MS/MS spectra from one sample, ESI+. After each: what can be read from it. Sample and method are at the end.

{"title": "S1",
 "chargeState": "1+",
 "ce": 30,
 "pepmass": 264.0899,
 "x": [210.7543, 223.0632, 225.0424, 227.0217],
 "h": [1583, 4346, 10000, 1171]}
Reads as siloxane background ion. RT 309 s.

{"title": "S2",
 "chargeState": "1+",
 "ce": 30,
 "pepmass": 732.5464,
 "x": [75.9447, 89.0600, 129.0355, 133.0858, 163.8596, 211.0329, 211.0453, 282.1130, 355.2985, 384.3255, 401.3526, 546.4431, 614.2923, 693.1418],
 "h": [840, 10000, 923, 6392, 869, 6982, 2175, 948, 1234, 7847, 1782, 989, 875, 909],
 "ion": ["", "C4H9O2+", "", "C6H13O3+", "", "", "C6H11O8+", "", "", "C26H42NO+", "", "", "", ""]}
Best ion formula, uncertain: C36H78NO13+. A better scan would help confirm this. The spectrum may be mixed. RT 321 s.

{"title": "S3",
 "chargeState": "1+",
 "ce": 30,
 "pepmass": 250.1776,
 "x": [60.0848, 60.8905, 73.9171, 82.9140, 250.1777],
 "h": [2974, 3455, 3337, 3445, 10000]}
Ion formula C13H25NNaO2+; adduct and structure open. Another ion of the same compound would help confirm this. Some main peaks are unassigned, so the spectrum may be mixed. RT 323 s.

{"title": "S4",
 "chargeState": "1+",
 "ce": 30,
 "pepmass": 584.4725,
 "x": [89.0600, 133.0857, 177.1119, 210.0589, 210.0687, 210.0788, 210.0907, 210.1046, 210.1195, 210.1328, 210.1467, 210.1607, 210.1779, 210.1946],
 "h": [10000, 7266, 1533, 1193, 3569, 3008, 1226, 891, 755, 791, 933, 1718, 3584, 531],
 "ion": ["C4H9O2+", "C6H13O3+", "C8H17O4+", "", "", "", "", "", "", "", "", "", "", ""]}
Best ion formula, uncertain: C30H66NO9+. RT 317 s.
Candidates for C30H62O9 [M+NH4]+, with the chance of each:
  38% CCCCCCCCCCCCCCOCCOCCOCCOCCOCCOCCOCCOCCO
  62% not listed

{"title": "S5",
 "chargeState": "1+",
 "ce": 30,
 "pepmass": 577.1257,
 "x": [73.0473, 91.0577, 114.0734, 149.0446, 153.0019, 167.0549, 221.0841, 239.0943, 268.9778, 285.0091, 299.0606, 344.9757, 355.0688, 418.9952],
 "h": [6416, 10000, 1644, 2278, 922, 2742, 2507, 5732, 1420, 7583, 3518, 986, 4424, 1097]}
Reads as siloxane background ion. RT 311 s.

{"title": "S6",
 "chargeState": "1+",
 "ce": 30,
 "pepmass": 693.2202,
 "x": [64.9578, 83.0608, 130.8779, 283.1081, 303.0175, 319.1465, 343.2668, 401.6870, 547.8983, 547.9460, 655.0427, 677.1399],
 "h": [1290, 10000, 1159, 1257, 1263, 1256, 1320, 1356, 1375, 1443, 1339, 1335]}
Tentative formulas, best first: C40H34N2NaO8+, score 0.16. By mass alone: 83.0608 C4H7N2+. RT 311 s.

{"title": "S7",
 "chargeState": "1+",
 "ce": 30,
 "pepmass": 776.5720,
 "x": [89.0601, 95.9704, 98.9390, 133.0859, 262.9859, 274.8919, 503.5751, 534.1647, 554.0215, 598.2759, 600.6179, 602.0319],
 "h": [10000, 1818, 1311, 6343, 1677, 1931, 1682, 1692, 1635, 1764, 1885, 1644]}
By mass alone: 133.0859 C6H13O3+, 89.0601 C4H9O2+. Possible markers: 133.0859 (polyethylene glycol unit), 89.0601 (polyethylene glycol unit). RT 322 s.

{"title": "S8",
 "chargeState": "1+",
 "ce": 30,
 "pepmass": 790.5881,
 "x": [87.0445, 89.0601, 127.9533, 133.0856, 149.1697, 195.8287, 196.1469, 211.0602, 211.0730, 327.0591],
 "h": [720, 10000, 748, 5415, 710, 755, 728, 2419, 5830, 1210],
 "ion": ["C4H7O2+", "C4H9O2+", "", "C6H13O3+", "", "", "", "C10H11O5+", "", ""]}
Best ion formula, uncertain: C39H84NO14+. RT 306 s.
Candidates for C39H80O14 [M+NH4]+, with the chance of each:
  29% CCCCCCCCCCCCCOCCOCCOCCOCCOCCOCCOCCOCCOCCOCCOCCOCCOCCO
  71% not listed

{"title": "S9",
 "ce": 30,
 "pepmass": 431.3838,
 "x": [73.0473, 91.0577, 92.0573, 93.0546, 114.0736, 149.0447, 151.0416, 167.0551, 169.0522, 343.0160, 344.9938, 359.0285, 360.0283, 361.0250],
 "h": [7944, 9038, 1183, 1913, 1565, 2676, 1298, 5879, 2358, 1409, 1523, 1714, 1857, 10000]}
By mass alone: 149.0447 C5H9O5+, 93.0546 C3H9O3+. The spectrum may be mixed. RT 308 s.

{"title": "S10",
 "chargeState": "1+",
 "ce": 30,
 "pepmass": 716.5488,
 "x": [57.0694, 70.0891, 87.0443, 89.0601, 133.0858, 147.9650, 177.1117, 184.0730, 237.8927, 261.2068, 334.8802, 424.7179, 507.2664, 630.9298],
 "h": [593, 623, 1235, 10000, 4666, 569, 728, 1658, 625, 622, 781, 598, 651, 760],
 "ion": ["C4H9+", "", "C4H7O2+", "C4H9O2+", "C6H13O3+", "", "C8H17O4+", "C9H12O4+•", "", "C14H29O4+", "", "", "", ""]}
[M+NH4]+ of C36H74O12; a weak lead is CCCCCCCCCCCCCCOCCOCCOCCOCCOCCOCCOCCOCCOCCOCCOCCO or something close to it. Likely class: Organooxygen compounds. RT 303 s.
Candidates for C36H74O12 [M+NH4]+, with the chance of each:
  36% CCCCCCCCCCCCCCOCCOCCOCCOCCOCCOCCOCCOCCOCCOCCOCCO
  64% not listed

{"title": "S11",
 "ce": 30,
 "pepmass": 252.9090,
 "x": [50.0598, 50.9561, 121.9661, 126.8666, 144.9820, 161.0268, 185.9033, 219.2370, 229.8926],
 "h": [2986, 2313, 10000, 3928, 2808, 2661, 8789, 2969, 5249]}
Reads as inorganic or metal-containing ion. RT 320 s.

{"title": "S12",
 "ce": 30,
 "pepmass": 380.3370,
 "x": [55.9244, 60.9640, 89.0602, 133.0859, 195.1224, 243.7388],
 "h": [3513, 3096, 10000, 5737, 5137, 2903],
 "ion": ["", "", "", "", "C8H19O5+ loss of C12H27N", ""]}
Likely 3,6,9,12-Tetraoxatetracosan-1-ol, CCCCCCCCCCCCOCCOCCOCCOCCO or a close isomer (C20H42O5, [M+NH4]+). Likely class: Organooxygen compounds. RT 310 s.
Candidates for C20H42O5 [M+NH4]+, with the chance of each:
  33% 3,6,9,12-Tetraoxatetracosan-1-ol, CCCCCCCCCCCCOCCOCCOCCOCCO
  9% 2-[2-[2-(2-dodecan-2-yloxyethoxy)ethoxy]ethoxy]ethanol, CCCCCCCCCCC(C)OCCOCCOCCOCCO
  6% 2-[2-[2-(2-dodecan-3-yloxyethoxy)ethoxy]ethoxy]ethanol, CCCCCCCCCC(CC)OCCOCCOCCOCCO
  52% not listed

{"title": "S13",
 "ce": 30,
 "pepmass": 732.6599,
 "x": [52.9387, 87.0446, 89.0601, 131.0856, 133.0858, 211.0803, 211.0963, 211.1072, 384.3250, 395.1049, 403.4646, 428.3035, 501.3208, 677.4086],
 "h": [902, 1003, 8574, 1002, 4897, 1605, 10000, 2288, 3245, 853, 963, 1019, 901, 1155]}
By mass alone: 133.0858 C6H13O3+, 131.0856 C10H11+, 89.0601 C4H9O2+, 87.0446 C4H7O2+. Possible markers: 133.0858 (polyethylene glycol unit), 89.0601 (polyethylene glycol unit). RT 308 s.

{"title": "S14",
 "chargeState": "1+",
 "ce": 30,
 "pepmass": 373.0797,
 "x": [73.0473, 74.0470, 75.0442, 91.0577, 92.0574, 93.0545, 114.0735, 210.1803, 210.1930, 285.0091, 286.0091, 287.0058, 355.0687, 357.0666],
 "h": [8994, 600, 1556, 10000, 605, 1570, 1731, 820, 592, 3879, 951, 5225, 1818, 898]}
Reads as siloxane background ion. The spectrum may be mixed. RT 306 s.

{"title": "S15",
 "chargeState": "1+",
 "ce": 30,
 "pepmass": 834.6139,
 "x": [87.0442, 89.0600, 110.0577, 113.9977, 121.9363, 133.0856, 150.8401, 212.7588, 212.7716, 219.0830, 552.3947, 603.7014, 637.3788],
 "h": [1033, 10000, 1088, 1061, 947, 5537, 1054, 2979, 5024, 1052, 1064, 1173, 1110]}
By mass alone: 133.0856 C6H13O3+, 89.0600 C4H9O2+, 87.0442 C4H7O2+. Possible markers: 133.0856 (polyethylene glycol unit), 89.0600 (polyethylene glycol unit). RT 323 s.

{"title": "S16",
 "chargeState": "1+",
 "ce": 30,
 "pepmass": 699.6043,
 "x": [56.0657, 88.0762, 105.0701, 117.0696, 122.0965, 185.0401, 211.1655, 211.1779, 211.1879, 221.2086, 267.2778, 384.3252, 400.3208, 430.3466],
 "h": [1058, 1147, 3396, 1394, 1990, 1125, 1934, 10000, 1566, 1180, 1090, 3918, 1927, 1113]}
By mass alone: 122.0965 C8H12N+, 117.0696 C9H9+, 105.0701 C8H9+, 88.0762 C4H10NO+. RT 311 s.

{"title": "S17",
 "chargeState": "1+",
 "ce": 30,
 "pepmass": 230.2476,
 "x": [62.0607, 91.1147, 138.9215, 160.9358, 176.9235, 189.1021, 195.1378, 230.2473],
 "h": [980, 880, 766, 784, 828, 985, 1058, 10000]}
Best ion formula, uncertain: C14H32NO+. RT 321 s.

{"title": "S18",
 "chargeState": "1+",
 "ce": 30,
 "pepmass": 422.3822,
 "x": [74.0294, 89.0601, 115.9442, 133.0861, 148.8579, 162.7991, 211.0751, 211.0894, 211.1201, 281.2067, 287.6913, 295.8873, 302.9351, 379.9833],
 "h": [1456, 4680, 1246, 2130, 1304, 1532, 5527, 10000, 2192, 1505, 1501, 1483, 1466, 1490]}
By mass alone: 133.0861 C6H13O3+, 89.0601 C4H9O2+. Possible markers: 133.0861 (polyethylene glycol unit), 89.0601 (polyethylene glycol unit). RT 308 s.

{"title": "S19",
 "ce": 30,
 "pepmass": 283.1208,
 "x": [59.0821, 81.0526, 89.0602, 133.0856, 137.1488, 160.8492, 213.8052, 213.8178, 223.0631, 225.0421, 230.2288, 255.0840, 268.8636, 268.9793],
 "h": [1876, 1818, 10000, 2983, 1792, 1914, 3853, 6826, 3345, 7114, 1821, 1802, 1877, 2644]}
By mass alone: 133.0856 C6H13O3+, 89.0602 C4H9O2+. Possible markers: 133.0856 (polyethylene glycol unit), 89.0602 (polyethylene glycol unit). RT 310 s.

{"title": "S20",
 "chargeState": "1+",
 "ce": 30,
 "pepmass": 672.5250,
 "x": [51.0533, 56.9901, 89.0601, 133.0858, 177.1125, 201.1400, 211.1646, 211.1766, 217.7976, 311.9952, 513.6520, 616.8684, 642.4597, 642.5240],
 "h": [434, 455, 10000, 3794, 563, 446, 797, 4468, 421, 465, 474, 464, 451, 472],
 "ion": ["", "", "C4H9O2+", "C6H13O3+", "C8H17O4+", "", "", "", "", "", "", "", "", ""]}
Likely formula C34H70O11 ([M+NH4]+, ion C34H74NO11+). Likely class: Organooxygen compounds. A better scan would help confirm this. RT 322 s.
Candidates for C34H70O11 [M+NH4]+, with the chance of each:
  25% CCCCCCCCCCCCCCOCCOCCOCCOCCOCCOCCOCCOCCOCCOCCO
  5% CCCCCCCCCCCCC(C)OCCOCCOCCOCCOCCOCCOCCOCCOCCOCCO (in silico)
  70% not listed

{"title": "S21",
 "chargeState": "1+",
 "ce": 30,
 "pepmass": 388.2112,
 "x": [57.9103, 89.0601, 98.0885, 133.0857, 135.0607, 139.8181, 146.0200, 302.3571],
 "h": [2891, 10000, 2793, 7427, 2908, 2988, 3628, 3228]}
Best ion formula, uncertain: C22H30NO5+. RT 320 s.

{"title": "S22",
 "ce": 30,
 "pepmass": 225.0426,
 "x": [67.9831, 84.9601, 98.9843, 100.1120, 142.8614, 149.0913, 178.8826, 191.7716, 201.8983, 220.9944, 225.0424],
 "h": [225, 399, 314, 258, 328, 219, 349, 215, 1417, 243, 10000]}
Reads as inorganic or metal-containing ion. RT 308 s.

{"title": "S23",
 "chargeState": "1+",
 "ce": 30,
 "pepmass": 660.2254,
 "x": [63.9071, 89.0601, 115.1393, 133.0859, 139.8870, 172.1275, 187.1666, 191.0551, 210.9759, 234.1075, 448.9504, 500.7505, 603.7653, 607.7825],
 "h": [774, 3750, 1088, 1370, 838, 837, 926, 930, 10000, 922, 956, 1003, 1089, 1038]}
By mass alone: 133.0859 C6H13O3+, 89.0601 C4H9O2+. Possible markers: 89.0601 (polyethylene glycol unit). RT 315 s.

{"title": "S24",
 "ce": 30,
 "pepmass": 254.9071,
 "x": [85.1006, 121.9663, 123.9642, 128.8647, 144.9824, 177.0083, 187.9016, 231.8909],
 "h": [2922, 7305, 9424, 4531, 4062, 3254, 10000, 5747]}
Reads as inorganic or metal-containing ion. RT 320 s.

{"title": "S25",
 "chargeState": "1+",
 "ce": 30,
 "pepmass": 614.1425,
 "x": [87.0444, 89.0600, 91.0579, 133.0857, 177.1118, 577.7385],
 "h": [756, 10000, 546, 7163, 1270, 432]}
By mass alone: 133.0857 C6H13O3+, 89.0600 C4H9O2+, 87.0444 C4H7O2+. Possible markers: 133.0857 (polyethylene glycol unit), 89.0600 (polyethylene glycol unit). The spectrum may be mixed. RT 318 s.

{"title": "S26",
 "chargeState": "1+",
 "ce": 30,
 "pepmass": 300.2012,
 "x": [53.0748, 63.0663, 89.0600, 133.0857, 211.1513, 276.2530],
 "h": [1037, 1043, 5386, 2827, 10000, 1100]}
Best ion formula, uncertain: C12H30NO7+. Another ion of the same compound would help confirm this. Some main peaks are unassigned, so the spectrum may be mixed. RT 324 s.

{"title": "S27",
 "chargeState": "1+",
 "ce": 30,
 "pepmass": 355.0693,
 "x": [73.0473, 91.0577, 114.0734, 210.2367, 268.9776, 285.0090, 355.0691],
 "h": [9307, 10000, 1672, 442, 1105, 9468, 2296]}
Reads as siloxane background ion. RT 304 s.

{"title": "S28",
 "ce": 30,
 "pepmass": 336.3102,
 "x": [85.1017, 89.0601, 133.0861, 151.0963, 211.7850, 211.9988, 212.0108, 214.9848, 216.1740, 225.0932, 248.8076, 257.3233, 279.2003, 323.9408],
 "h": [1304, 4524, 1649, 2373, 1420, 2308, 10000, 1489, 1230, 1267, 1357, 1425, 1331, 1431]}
Best ion formula, uncertain: C18H42NO4+. A better scan would help confirm this. Some main peaks are unassigned, so the spectrum may be mixed. RT 311 s.

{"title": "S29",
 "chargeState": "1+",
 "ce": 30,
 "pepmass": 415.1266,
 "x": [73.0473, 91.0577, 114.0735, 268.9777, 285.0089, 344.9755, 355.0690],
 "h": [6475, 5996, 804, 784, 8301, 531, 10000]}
Reads as siloxane background ion. RT 303 s.

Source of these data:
Instrument: Thermo Q Exactive HF-X Orbitrap
Study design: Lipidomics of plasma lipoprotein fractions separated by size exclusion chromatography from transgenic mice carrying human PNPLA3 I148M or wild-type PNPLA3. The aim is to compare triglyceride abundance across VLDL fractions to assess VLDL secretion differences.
Sample: run type: pooled QC; method: reversed phase C30, polarity switching; sample source: Plasma VLDL Fraction; chromatography: Reversed phase; Thermo Accucore C30 (150 x 2.1 mm, 2.6 µm); sec fraction: QC Pool
Project: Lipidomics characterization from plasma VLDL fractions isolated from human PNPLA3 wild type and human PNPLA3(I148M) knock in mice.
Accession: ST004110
